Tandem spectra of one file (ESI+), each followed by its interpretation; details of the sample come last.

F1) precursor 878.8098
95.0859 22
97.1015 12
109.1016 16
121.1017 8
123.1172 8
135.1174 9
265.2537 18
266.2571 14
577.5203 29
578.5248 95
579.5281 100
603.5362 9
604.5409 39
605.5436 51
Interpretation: Ion formula probably C55H106NO6+. What was isolated is the M+2 isotope of that ion. Elutes at 1693 s.

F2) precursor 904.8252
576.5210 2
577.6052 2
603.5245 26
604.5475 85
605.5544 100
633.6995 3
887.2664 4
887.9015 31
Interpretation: The ion is C57H108NO6+. What was isolated is the M+2 isotope of that ion. Elutes at 1693 s.

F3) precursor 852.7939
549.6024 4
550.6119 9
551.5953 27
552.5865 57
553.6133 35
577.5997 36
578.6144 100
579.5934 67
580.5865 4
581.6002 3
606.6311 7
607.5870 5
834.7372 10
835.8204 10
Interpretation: Ion formula probably C53H104NO6+. What was isolated is the M+2 isotope of that ion. Elutes at 1695 s.

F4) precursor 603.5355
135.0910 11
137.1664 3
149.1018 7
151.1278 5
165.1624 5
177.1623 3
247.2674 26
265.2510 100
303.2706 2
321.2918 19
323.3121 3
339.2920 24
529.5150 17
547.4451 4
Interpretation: The ion is C39H71O4+. Elutes at 1695 s.

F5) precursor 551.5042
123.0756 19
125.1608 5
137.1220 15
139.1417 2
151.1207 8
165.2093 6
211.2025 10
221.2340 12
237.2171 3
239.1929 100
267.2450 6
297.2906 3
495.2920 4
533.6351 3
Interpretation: The ion is C35H67O4+. This scan alone may not settle the call. Some main peaks are unassigned, so the spectrum may be mixed. Elutes at 1698 s.

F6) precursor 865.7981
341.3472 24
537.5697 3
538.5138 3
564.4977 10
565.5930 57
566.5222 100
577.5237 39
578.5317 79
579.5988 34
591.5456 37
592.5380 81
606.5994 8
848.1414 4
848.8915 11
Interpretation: Ion formula probably C53H105N2O6+. This scan alone may not settle the call. Elutes at 1699 s.

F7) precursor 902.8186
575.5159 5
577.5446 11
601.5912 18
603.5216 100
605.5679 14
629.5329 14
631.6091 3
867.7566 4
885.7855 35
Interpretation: The ion is C57H108NO6+. Class: Glycerolipids. This scan alone may not settle the call. (p = 0.97). Elutes at 1700 s.
Annotated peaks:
- 603.5216: C38H69NO4+•
- 601.5912: C41H77O2+

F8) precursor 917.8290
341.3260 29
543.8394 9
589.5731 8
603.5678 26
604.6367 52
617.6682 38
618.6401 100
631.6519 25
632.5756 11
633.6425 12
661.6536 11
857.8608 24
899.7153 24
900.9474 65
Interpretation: Ion formula probably C57H109N2O6+. Another ion of the same compound would help confirm this. Elutes at 1701 s.

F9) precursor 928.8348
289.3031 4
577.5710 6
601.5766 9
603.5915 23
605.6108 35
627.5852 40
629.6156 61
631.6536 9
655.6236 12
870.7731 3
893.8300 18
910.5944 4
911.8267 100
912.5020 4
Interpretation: Ion formula probably C59H110NO6+. Elutes at 1704 s.

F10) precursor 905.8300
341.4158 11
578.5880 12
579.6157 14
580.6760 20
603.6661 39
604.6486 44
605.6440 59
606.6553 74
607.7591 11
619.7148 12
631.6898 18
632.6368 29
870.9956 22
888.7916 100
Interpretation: Ion formula probably C56H109N2O6+. Another ion of the same compound would help confirm this. Elutes at 1705 s.

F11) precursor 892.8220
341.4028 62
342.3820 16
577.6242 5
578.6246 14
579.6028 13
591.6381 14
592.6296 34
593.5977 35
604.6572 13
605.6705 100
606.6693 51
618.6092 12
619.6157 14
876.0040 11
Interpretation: Ion formula probably C56H108NO6+. What was isolated is the M+2 isotope of that ion. Elutes at 1705 s.

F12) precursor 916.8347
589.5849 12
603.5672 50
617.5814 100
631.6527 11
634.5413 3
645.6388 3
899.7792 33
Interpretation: Ion formula probably C58H110NO6+. Elutes at 1706 s.

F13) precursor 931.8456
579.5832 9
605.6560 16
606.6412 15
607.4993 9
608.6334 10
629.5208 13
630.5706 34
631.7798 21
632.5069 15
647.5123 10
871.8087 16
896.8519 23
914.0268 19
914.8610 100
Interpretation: Ion formula probably C58H111N2O6+. Another ion of the same compound would help confirm this. Elutes at 1707 s.

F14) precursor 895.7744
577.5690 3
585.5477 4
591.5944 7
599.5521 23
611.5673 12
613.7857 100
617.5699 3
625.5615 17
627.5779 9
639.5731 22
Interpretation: The ion is C56H104NaO6+. This scan alone may not settle the call. Elutes at 1707 s.

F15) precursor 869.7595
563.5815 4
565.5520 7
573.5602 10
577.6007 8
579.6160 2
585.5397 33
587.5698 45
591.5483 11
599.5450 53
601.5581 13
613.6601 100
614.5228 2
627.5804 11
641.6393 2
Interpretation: Ion formula probably C56H101O6+. This scan alone may not settle the call. Elutes at 1709 s.

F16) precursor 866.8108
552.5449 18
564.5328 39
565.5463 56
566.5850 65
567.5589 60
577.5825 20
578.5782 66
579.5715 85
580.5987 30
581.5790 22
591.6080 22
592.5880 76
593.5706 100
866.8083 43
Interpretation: The ion is C54H106NO6+. What was isolated is the M+2 isotope of that ion. Elutes at 1709 s.

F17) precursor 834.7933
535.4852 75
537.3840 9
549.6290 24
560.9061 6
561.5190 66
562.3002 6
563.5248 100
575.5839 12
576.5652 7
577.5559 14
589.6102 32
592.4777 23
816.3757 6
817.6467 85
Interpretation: Ion formula probably C53H104NO5+. Elutes at 1711 s.

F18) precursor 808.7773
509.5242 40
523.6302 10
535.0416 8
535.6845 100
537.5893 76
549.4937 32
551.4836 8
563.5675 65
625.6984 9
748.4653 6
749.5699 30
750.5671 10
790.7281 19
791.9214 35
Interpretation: Ion formula probably C51H102NO5+. Elutes at 1712 s.

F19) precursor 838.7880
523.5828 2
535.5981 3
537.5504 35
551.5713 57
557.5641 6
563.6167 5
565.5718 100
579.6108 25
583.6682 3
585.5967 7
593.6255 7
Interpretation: Ion formula probably C52H104NO6+. This scan alone may not settle the call. Elutes at 1714 s.

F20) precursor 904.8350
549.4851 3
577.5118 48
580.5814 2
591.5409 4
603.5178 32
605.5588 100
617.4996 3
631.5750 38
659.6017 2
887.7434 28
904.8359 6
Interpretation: The ion is C57H110NO6+. Elutes at 1716 s.

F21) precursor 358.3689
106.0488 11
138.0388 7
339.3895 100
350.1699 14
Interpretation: The ion is C22H48NO2+. Elutes at 1718 s.

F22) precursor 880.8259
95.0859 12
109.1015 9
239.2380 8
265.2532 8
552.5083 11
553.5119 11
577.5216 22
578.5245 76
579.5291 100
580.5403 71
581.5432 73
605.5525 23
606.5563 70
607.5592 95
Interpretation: The ion is C55H108NO6+. What was isolated is the M+2 isotope of that ion. Elutes at 1720 s.

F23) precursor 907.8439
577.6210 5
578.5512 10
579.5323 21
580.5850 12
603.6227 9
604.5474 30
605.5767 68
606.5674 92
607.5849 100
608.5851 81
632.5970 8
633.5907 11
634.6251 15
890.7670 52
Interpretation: Ion formula probably C56H111N2O6+. Another ion of the same compound would help confirm this. Elutes at 1722 s.

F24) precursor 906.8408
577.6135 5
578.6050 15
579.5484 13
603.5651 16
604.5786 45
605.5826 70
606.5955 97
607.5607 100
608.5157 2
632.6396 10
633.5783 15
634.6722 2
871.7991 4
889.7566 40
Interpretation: The ion is C57H110NO6+. What was isolated is the M+2 isotope of that ion. Elutes at 1723 s.

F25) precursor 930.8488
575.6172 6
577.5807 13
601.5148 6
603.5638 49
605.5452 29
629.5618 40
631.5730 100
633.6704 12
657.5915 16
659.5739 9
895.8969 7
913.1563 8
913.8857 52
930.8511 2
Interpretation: The ion is C59H112NO6+. Elutes at 1725 s.

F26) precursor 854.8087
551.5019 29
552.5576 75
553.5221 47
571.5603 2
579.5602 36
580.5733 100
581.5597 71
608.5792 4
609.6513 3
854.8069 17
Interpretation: Ion formula probably C53H106NO6+. What was isolated is the M+2 isotope of that ion. Elutes at 1726 s.

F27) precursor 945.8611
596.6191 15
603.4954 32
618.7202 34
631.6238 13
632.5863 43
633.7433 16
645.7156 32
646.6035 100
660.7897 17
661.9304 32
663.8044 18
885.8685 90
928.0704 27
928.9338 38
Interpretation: Ion formula probably C59H113N2O6+. Another ion of the same compound would help confirm this. Elutes at 1727 s.

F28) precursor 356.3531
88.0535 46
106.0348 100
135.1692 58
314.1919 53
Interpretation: The ion is C22H46NO2+. Elutes at 1728 s.

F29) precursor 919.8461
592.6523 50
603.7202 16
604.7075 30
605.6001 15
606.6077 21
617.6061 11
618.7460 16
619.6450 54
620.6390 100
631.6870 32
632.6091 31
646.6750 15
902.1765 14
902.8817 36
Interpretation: Ion formula probably C57H111N2O6+. Another ion of the same compound would help confirm this. Elutes at 1728 s.

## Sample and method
Source: Homo sapiens
Acquired on: LTQ Orbitrap Velos
Study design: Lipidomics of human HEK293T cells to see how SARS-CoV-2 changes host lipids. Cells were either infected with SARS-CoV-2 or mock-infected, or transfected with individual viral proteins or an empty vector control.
This injection: treatment: viral protein orf9c plasmid; strain: HEK293T; material: cells; time: 48 h
Title: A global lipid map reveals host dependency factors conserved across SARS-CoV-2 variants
